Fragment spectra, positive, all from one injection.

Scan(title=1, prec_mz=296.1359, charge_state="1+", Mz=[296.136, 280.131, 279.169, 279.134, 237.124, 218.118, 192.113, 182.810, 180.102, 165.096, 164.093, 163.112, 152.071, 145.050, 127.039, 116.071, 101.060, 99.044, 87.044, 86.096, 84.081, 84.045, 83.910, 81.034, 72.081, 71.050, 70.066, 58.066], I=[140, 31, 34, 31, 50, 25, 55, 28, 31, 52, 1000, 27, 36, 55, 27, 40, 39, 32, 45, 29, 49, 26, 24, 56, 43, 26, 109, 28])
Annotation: Precursor loses C5H8O4 to 164.093. Assigned ions: 164.093 C7H10N5+, 145.050 C6H9O4+, 81.034 C5H5O+, 70.066 C4H8N+. Tentative composition C12H18N5O4+. (p = 0.78). Elutes at 1.1 min.
Ranked candidates for C12H17N5O4 [M+H]+: N6,N6-Dimethyladenosine, CN(C)c1ncnc2c1ncn2C1OC(CO)C(O)C1O: 0.15 | CNc1nc(C)nc2c1ncn2C1OC(CO)C(O)C1O: 0.03 | other: 0.82

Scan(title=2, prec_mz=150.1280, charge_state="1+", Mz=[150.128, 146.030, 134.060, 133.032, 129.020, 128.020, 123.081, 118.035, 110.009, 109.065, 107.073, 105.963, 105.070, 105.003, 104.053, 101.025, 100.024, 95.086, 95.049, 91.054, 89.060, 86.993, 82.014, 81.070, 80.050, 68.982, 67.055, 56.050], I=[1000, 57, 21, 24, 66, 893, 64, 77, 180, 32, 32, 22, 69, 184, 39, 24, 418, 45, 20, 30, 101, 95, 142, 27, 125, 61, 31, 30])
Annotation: Tentative composition C10H16N+. Another ion of the same compound would help confirm this. Much of the strong signal is not assigned to this ion. Elutes at 1.1 min.

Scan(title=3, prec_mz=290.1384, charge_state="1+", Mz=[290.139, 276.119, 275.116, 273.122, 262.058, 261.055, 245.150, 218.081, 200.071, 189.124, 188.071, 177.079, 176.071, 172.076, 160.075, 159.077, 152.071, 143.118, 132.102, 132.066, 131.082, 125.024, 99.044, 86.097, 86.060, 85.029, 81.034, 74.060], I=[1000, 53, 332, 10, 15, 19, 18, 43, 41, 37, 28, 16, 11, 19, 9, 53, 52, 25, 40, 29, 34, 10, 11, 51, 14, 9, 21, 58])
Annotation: C16H20NO4+; most likely C16H19NO4 as [M+H]+. No structure assigned. This scan alone may not settle the call. (p = 0.71). Elutes at 1.1 min.

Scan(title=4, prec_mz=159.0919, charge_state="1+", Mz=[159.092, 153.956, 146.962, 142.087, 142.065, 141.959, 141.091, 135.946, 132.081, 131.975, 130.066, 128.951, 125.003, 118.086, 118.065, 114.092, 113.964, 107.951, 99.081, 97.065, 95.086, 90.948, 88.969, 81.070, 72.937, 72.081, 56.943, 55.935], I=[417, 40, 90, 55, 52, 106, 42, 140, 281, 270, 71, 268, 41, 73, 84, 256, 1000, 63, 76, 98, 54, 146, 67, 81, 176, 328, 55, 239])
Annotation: Precursor loses HCN to 132.081. Tentative composition C10H11N2+. Much of the strong signal is not assigned to this ion. Elutes at 1.1 min.

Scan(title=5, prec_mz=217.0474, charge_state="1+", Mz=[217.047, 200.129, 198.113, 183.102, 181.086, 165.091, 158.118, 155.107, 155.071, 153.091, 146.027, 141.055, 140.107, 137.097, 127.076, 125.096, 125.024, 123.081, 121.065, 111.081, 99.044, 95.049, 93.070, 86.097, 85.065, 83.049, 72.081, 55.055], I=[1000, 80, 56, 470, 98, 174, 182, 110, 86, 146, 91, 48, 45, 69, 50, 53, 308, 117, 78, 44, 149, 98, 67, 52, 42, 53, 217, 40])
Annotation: Low-mass fragments fit 125.024 C6H5O3+, 121.065 C8H9O+, 99.044 C5H7O2+, 95.049 C6H7O+, 72.081 C4H10N+. Elutes at 1.1 min.

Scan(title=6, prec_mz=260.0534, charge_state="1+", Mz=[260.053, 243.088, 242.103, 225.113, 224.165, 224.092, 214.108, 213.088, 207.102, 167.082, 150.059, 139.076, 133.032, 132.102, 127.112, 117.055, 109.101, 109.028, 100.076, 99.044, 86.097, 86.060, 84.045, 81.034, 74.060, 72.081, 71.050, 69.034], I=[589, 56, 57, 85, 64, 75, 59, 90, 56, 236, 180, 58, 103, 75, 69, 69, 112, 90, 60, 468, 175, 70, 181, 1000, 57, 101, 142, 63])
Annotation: [M+Na]+ of C11H11NO5; best candidate, uncertain: O=C(CN1C(=O)CCC1C(=O)O)c1ccco1. Likely class: Carboxylic acids and derivatives. Another ion of the same compound would help confirm this. (p = 0.64). Elutes at 1.1 min.

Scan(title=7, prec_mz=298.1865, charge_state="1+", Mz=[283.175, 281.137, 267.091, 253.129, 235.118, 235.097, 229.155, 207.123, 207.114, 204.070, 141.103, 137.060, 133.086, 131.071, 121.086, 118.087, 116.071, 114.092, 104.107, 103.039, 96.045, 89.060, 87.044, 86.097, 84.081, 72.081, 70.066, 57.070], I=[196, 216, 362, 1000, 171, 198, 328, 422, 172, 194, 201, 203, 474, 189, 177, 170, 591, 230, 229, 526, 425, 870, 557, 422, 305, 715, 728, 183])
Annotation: Precursor loses C2H7N to 253.129, C3H9NO2 to 207.123. Ion formula C12H28NO7+; adduct and structure open. This scan alone may not settle the call. (p = 0.95). Elutes at 1.1 min.

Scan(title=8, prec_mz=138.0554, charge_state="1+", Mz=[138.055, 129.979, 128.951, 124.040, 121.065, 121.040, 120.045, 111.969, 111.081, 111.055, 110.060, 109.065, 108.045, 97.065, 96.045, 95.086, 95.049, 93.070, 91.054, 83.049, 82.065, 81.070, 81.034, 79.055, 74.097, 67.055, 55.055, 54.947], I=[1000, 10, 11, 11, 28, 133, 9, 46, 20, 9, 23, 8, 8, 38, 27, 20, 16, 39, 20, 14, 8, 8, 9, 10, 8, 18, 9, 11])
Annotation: Precursor loses CO to 110.060, C2H2O to 96.045, HNCO to 95.049. Tentative composition C7H8NO2+. Elutes at 1.2 min.

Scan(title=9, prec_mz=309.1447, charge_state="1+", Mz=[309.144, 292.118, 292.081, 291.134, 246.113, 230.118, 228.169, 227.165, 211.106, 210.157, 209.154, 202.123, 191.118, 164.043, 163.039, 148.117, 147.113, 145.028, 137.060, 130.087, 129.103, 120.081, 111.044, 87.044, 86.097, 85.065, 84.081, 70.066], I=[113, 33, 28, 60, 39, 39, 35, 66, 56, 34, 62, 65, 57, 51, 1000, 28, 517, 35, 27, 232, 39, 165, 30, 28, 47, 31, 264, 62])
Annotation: Assigned ions: 202.123 C13H16NO+, 163.039 C9H7O3+, 147.113 C6H15N2O2+, 130.087 C6H12NO2+, 120.081 C8H10N+, 84.081 C5H10N+. [M+H]+ of C15H20N2O5; best candidate, uncertain: Caffeoyl lysine, NC(CCCCNC(=O)C=Cc1ccc(O)c(O)c1)C(=O)O. (p = 0.51). Elutes at 1.2 min.
Ranked candidates for C15H20N2O5 [M+H]+: Caffeoyl lysine, NC(CCCCNC(=O)C=Cc1ccc(O)c(O)c1)C(=O)O: 0.51 | NCCCCC(NC(=O)C=Cc1ccc(O)c(O)c1)C(=O)O (in silico): 0.08 | other: 0.41

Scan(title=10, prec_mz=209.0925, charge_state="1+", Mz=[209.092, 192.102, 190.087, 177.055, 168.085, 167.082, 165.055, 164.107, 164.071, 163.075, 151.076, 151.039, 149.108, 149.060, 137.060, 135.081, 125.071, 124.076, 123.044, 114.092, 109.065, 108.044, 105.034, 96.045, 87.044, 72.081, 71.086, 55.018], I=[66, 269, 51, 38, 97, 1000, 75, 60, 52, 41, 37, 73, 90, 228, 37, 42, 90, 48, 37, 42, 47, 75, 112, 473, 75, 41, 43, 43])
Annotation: Precursor loses C2H2O to 167.082. C10H13N2O3+; most likely C10H12N2O3 as [M+H]+. No structure assigned. (p = 0.70). Elutes at 1.2 min.

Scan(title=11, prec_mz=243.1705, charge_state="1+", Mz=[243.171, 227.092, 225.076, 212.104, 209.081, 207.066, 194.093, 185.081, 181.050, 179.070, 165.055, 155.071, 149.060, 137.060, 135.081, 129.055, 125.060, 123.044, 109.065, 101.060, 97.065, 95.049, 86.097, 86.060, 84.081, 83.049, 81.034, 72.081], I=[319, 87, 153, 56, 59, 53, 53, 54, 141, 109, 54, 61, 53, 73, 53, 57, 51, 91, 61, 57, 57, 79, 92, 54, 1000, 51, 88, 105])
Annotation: Tentative composition C12H23N2O3+. Likely class: Carboxylic acids and derivatives. (p = 0.86). Elutes at 1.2 min.

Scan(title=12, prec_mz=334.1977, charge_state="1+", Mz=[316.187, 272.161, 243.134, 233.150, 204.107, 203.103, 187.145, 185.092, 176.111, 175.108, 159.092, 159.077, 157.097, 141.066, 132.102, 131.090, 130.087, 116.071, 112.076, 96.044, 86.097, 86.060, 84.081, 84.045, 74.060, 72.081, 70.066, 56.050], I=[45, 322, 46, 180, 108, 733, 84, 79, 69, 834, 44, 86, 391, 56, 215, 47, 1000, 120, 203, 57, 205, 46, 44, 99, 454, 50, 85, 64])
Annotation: Tentatively Thr-Thr-Leu, CC(C)CC(NC(=O)C(NC(=O)C(N)C(C)O)C(C)O)C(=O)O or a related isomer (C14H27N3O6, [M+H]+). Likely class: Polypeptides. (p = 0.51). Elutes at 1.2 min.
Ranked candidates for C14H27N3O6 [M+H]+: Thr-Thr-Leu, CC(C)CC(NC(=O)C(NC(=O)C(N)C(C)O)C(C)O)C(=O)O: 0.15 | Thr-Thr-Ile, CCC(C)C(NC(=O)C(NC(=O)C(N)C(C)O)C(C)O)C(=O)O: 0.11 | other: 0.74

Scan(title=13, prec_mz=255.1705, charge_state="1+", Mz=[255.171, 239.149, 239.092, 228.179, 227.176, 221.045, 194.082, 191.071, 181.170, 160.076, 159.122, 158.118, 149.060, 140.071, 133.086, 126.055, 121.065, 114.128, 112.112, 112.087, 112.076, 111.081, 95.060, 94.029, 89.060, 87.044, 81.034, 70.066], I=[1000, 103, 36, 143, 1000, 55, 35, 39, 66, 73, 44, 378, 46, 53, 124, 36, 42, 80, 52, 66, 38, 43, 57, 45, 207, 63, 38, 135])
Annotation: Precursor loses CO to 227.176. Tentative composition C13H23N2O3+. (p = 0.87). Elutes at 1.2 min.

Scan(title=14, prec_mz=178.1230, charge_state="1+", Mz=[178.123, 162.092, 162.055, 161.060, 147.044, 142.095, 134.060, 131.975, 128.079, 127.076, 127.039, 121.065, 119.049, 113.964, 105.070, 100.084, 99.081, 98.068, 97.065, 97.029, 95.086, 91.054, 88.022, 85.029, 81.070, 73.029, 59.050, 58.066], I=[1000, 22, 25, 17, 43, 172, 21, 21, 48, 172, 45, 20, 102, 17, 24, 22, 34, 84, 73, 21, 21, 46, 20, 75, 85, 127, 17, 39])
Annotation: Precursor loses C3H9N to 119.049. Tentative composition C11H16NO+. Elutes at 1.2 min.

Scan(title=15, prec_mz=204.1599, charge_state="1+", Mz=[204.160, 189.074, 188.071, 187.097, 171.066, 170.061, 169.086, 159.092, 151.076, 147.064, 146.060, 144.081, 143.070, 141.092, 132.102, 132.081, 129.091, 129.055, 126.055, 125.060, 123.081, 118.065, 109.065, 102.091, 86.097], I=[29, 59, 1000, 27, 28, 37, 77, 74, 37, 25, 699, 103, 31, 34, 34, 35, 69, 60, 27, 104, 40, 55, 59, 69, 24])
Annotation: Tentative composition C10H22NO3+. This spectrum alone may not be enough to confirm it. Much of the strong signal is not assigned to this ion. Elutes at 1.2 min.

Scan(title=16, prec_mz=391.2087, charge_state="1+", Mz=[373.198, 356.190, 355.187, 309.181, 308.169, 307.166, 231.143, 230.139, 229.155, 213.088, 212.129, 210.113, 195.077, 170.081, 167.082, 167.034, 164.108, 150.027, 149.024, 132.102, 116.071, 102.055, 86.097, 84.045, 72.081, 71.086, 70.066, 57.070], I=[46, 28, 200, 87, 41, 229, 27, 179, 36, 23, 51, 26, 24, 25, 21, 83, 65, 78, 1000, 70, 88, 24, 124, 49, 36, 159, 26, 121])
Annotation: Precursor loses 2 H2O to 355.187. Low-mass fragments fit 132.102 C6H14NO2+, 116.071 C5H10NO2+, 86.097 C5H12N+, 71.086 C5H11+, 57.070 C4H9+. Elutes at 1.2 min.

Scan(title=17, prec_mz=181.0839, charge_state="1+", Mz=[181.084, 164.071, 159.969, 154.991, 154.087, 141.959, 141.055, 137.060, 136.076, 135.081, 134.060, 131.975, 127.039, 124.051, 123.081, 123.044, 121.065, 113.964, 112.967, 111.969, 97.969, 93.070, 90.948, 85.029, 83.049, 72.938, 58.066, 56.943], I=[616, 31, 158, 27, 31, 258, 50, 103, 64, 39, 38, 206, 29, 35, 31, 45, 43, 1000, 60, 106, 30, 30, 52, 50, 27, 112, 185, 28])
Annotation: Ion formula C8H14NaO3+; adduct and structure open. Another ion of the same compound would help confirm this. Much of the strong signal is not assigned to this ion. Elutes at 1.2 min.

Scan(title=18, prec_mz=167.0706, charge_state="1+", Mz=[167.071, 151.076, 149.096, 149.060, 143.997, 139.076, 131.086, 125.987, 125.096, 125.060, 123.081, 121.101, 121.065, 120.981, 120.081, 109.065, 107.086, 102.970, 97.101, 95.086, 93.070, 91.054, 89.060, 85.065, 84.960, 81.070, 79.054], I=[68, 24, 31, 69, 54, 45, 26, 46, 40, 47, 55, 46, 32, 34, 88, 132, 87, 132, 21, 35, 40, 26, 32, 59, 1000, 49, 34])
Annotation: Fragment formulas: 149.060 C9H9O2+, 109.065 C7H9O+, 85.065 C5H9O+. C9H11O3+; most likely C9H10O3 as [M+H]+. No structure assigned. Much of the strong signal is not assigned to this ion. Elutes at 1.2 min.

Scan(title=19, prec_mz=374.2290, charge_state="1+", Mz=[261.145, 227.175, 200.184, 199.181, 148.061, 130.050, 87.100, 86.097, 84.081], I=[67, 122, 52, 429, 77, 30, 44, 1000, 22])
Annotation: Tentatively Ile-Ile-Glu, CCC(C)C(N)C(=O)NC(C(=O)NC(CCC(=O)O)C(=O)O)C(C)CC or a related isomer (C17H31N3O6, [M+H]+). (p = 0.51). Elutes at 1.3 min.
Ranked candidates for C17H31N3O6 [M+H]+: Ile-Ile-Glu, CCC(C)C(N)C(=O)NC(C(=O)NC(CCC(=O)O)C(=O)O)C(C)CC: 0.17 | Leu-Leu-Glu, CC(C)CC(N)C(=O)NC(CC(C)C)C(=O)NC(CCC(=O)O)C(=O)O: 0.10 | Ile-Leu-Glu, CCC(C)C(N)C(=O)NC(CC(C)C)C(=O)NC(CCC(=O)O)C(=O)O: 0.07 | Leu-Ile-Glu, CCC(C)C(NC(=O)C(N)CC(C)C)C(=O)NC(CCC(=O)O)C(=O)O: 0.05 | other: 0.61

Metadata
Organism: Homo sapiens
Mass spectrometer: Q Exactive
Study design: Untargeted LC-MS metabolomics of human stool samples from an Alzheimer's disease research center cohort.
Material: stool
Data set: U19 Stanford ADRC Samples
